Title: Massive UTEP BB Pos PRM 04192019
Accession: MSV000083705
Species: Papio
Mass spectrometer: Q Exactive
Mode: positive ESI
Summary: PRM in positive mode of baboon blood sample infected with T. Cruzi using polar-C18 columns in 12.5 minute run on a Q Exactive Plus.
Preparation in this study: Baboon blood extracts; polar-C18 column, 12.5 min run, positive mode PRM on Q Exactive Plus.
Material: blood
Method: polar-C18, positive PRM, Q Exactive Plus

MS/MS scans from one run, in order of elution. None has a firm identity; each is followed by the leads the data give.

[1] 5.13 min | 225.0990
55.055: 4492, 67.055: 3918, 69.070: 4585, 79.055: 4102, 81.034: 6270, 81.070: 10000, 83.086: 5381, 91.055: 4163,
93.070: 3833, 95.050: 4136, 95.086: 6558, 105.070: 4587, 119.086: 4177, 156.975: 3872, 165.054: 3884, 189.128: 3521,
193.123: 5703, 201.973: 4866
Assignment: Candidate ion formulas, none certain: C9H13N4O3+ (72% of fragment height). Low-mass fragments fit 119.086 C9H11+, 105.070 C8H9+, 95.086 C7H11+, 93.070 C7H9+, 91.055 C7H7+, 83.086 C6H11+, 81.070 C6H9+, 79.055 C6H7+, 69.070 C5H9+, 67.055 C5H7+, 55.055 C4H7+. Often a marker: 91.055 (benzyl or tropylium); isomers are possible.

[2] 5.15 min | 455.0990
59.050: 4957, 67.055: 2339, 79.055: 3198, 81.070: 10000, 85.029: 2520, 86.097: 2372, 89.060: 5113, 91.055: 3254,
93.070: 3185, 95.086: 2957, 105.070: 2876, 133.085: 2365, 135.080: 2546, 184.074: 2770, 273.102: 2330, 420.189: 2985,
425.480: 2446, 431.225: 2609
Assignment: Low-mass fragments fit 95.086 C7H11+, 93.070 C7H9+, 91.055 C7H7+, 89.060 C4H9O2+, 86.097 C5H12N+, 85.029 C4H5O2+, 81.070 C6H9+, 79.055 C6H7+, 67.055 C5H7+, 59.050 C3H7O+. Often a marker: 91.055 (benzyl or tropylium), 89.060 (polyethylene glycol unit); isomers are possible.

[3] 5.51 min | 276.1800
55.055: 2908 = C4H7+, 56.966: 3330, 67.055: 3667 = C5H7+, 79.055: 7364 = C6H7+, 81.070: 4031 = C6H9+, 91.055: 7454 = C7H7+, 93.070: 10000 = C7H9+, 95.049: 2178 = C6H7O+,
95.086: 6005 = C7H11+, 96.089: 2153, 105.070: 7406 = C8H9+, 107.086: 7692 = C8H11+, 119.086: 3712 = C9H11+, 121.101: 3757 = C9H13+, 133.101: 3473 = C10H13+, 135.117: 7138 = C10H15+,
147.117: 2961 = C11H15+, 161.133: 2622 = C12H17+
Assignment: Best ion formula, uncertain: C13H26NO5+.
